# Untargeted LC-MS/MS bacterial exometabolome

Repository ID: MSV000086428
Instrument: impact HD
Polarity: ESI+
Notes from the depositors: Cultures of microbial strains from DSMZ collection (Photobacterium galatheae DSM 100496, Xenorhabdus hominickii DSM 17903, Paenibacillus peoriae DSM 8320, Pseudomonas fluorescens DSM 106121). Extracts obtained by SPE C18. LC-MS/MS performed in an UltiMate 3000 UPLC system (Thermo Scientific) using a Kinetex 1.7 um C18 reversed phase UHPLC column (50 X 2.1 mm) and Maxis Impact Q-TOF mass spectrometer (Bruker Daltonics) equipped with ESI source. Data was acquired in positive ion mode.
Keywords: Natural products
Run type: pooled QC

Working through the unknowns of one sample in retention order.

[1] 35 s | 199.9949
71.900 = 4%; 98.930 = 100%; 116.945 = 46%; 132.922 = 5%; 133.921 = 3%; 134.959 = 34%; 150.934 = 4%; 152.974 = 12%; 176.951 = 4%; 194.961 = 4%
Reads as inorganic or metal-containing ion.

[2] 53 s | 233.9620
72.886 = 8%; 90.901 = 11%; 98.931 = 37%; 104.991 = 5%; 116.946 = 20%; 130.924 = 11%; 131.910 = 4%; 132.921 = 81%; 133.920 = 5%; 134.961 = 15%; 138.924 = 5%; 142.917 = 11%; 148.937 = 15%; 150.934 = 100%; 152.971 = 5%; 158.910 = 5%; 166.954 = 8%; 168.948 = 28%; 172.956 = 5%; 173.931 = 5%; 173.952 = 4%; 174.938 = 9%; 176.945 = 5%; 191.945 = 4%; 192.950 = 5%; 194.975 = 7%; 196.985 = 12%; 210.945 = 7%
Reads as inorganic or metal-containing ion.

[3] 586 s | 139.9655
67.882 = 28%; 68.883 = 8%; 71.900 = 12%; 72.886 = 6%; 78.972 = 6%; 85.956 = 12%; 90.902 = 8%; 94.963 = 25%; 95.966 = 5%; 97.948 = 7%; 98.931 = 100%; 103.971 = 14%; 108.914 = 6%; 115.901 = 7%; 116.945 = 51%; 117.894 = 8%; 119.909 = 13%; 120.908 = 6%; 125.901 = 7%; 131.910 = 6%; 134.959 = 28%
Reads as inorganic or metal-containing ion.

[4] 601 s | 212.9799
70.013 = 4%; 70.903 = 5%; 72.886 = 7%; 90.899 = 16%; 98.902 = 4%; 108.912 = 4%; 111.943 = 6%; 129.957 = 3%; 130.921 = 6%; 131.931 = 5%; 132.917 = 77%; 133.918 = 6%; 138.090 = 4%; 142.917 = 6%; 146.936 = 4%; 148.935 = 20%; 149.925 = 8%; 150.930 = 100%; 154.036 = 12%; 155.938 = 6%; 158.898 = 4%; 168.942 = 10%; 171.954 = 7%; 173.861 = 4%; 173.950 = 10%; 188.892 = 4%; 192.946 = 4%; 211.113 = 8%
Reads as inorganic or metal-containing ion.

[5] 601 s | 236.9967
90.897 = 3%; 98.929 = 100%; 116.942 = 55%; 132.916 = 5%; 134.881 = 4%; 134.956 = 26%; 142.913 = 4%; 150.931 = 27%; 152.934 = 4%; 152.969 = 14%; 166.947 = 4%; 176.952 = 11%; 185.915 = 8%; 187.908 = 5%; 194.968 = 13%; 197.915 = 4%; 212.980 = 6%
Reads as inorganic or metal-containing ion.
